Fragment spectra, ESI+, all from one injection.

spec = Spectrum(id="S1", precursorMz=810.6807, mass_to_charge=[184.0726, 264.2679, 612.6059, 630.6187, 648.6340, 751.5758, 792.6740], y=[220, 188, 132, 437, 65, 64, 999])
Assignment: A weak lead: HexCer 42:2;O2, C48H91NO8, [M+H]+. Elutes at 7.9 min.
Annotated peaks: 792.6740: C48H90NO7+ | 648.6340: C42H82NO3+ | 630.6187: C42H80NO2+ | 264.2679: C18H34N+ | 184.0726: C9H12O4+•

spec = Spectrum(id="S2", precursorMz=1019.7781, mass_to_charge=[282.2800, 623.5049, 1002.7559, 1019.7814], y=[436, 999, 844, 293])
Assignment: [M+NH4]+ of C59H104NO9P; a weak lead is CCCCCC=CCC=CCC=CCCCCCCC(=O)OCC(COP(=O)(O)OCCNC(=O)CCCCCCCCCCCCCCC)OC(=O)CCCCC=CCC=CCC=CCCCCC or something close to it. Elutes at 8.0 min.
Annotated peaks: 1019.7814: precursor | 1002.7559: C59H105NO9P+ | 282.2800: C18H36NO+

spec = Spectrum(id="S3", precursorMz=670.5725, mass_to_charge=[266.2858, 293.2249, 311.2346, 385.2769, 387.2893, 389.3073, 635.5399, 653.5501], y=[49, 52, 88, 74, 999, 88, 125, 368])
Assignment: C43H76NO4+; most likely C43H72O4 as [M+NH4]+. No structure assigned. Elutes at 8.0 min.
Annotated peaks: 653.5501: C43H73O4+ | 635.5399: C43H71O3+ | 389.3073: C25H41O3+ | 387.2893: C25H39O3+ | 293.2249: C22H29+ | 266.2858: C18H36N+

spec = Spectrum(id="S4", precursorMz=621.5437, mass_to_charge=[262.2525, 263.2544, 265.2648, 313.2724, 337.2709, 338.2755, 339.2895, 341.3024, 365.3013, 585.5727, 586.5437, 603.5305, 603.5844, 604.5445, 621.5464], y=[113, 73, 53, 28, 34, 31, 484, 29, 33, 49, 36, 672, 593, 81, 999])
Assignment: Best ion formula, uncertain: C39H73O5+. Elutes at 8.0 min.

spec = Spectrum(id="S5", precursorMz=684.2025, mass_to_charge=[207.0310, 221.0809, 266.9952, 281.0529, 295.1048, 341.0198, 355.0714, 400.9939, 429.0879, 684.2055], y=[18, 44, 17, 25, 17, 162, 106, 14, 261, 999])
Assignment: Reads as siloxane background ion. Elutes at 8.0 min.

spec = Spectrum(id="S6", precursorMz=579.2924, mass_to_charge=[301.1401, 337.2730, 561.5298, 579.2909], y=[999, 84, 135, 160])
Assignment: Best ion formula, uncertain: C32H44NaO8+. Elutes at 8.1 min.
Annotated peaks: 579.2909: precursor | 301.1401: C16H22NaO4+

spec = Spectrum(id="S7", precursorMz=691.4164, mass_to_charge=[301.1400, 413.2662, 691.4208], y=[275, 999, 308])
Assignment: C40H60NaO8+; most likely C40H60O8 as [M+Na]+. No structure assigned. Elutes at 8.1 min.
Annotated peaks: 691.4208: precursor | 301.1400: C16H22NaO4+

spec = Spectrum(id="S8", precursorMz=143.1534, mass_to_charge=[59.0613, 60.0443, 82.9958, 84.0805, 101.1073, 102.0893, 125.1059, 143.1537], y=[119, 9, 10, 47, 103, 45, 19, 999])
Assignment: C8H19N2+; most likely C8H18N2 as [M+H]+. No structure assigned. Class: Organonitrogen compounds. Elutes at 8.2 min.
Annotated peaks: 143.1537: precursor | 101.1073: C5H13N2+ | 84.0805: C5H10N+ | 59.0613: C2H7N2+
Structure candidates for C8H18N2 [M+H]+, most likely first: N,N'-di(propan-2-yl)ethene-1,2-diamine, CC(C)NC=CNC(C)C: 6% | N,N'-di(propan-2-yl)ethanimidamide, CC(=NC(C)C)NC(C)C: 6% | not listed: 88%

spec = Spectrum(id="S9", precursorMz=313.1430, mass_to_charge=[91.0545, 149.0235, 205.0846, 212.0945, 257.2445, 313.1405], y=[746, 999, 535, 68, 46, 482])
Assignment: Likely Benzyl butyl phthalate, CCCCOC(=O)c1ccccc1C(=O)OCc1ccccc1 or a close isomer (C19H20O4, [M+H]+). A better scan would help confirm this. Elutes at 8.2 min.
Annotated peaks: 313.1405: precursor | 149.0235: C8H5O3+ | 91.0545: C7H7+
Structure candidates for C19H20O4 [M+H]+, most likely first: Benzyl butyl phthalate, CCCCOC(=O)c1ccccc1C(=O)OCc1ccccc1: 80% | not listed: 20%

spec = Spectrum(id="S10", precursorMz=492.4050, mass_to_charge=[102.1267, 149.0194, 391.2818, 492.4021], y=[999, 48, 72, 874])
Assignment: Best ion formula, uncertain: C30H54NO4+. A better scan would help confirm this. Elutes at 8.2 min.
Annotated peaks: 492.4021: precursor | 102.1267: C6H16N+

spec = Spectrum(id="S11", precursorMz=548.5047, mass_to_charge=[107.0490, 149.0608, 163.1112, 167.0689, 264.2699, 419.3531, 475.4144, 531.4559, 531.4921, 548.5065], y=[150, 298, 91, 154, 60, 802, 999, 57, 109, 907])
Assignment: Likely Irganox 1076, CCCCCCCCCCCCCCCCCCOC(=O)CCc1cc(C(C)(C)C)c(O)c(C(C)(C)C)c1 or a close isomer (C35H62O3, [M+NH4]+). Class: Fatty Acyls. Elutes at 8.2 min.
Annotated peaks: 548.5065: precursor | 475.4144: C31H55O3+ | 419.3531: C27H47O3+ | 264.2699: C18H34N+ | 163.1112: C11H15O+ | 149.0608: C9H9O2+ | 107.0490: C7H7O+
Structure candidates for C35H62O3 [M+NH4]+, most likely first: Irganox 1076, CCCCCCCCCCCCCCCCCCOC(=O)CCc1cc(C(C)(C)C)c(O)c(C(C)(C)C)c1: 76% | octadecyl 3-(2,3-ditert-butyl-4-hydroxyphenyl)propanoate, CCCCCCCCCCCCCCCCCCOC(=O)CCc1ccc(O)c(C(C)(C)C)c1C(C)(C)C: 3% | not listed: 21%

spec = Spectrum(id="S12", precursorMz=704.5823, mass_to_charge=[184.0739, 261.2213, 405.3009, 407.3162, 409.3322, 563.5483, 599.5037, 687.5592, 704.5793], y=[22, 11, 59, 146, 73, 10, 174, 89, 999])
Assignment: C43H78NO6+; most likely C43H74O6 as [M+NH4]+. No structure assigned. Elutes at 8.3 min.
Annotated peaks: 704.5793: precursor | 687.5592: C43H75O6+ | 599.5037: C39H67O4+ | 409.3322: C25H45O4+ | 407.3162: C25H43O4+ | 405.3009: C25H41O4+ | 261.2213: C18H29O+ | 184.0739: C9H12O4+•

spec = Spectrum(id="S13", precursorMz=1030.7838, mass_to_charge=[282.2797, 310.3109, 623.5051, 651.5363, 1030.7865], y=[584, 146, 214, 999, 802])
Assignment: C61H109NO9P+; most likely C61H108NO9P as [M+H]+. No structure assigned. Class: Glycerophospholipids. Elutes at 8.3 min.
Annotated peaks: 1030.7865: precursor | 310.3109: C20H40NO+ | 282.2797: C18H36NO+
Structure candidates for C61H108NO9P [M+H]+, most likely first: CCC=CCC=CCC=CCC=CCC=CCC=CCCC(=O)OC(COC(=O)CCCCCCCCCCCCCCCCC)COP(=O)(O)OCCNC(=O)CCCCCCCCCCCCCCC: 10% | CCCCCC=CCC=CCC=CCC=CCCCCCC(=O)OCC(COP(=O)(O)OCCNC(=O)CCCCCCCCCCCCCCC)OC(=O)CCCCCCCC=CCC=CCCCCC: 7% | CCC=CCC=CCC=CCCCCCCCCCC(=O)OCC(COP(=O)(O)OCCNC(=O)CCCCCCCCCCCCCCC)OC(=O)CCCCCCC=CCC=CCC=CCCCCC: 6% | not listed: 77%

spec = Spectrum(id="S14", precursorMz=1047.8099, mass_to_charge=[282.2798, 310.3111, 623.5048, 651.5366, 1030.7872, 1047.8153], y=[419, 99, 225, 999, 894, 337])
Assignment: Best ion formula, uncertain: C61H112N2O9P+. Another ion of the same compound would help confirm this. Elutes at 8.3 min.
Annotated peaks: 1047.8153: precursor | 1030.7872: C61H109NO9P+ | 310.3111: C20H40NO+ | 282.2798: C18H36NO+

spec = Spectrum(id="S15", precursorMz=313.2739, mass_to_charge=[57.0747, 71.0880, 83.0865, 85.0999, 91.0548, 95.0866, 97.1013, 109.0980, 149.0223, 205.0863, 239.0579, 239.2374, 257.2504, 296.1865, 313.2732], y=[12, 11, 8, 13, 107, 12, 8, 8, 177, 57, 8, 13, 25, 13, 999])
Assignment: Best ion formula, uncertain: C19H37O3+. May be an in-source fragment. Elutes at 8.4 min.

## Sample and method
Species: Mus musculus
Study design: Tibialis anterior muscle from wild type mice and mdx/mTR mice, a model of muscular dystrophy, was profiled by metabolomics and shotgun lipidomics. The two genotype groups (6 mice each) are compared.
Health: muscular dystrophy model
Material: tibialis anterior skeletal muscle
Genotype: mdx/mTR mutant
Method: positive mode
Title: Metabolomics Workbench ST000753 - GNPS - Comparison of the metabolome and lipidome of wild type and mdx/mTR mice
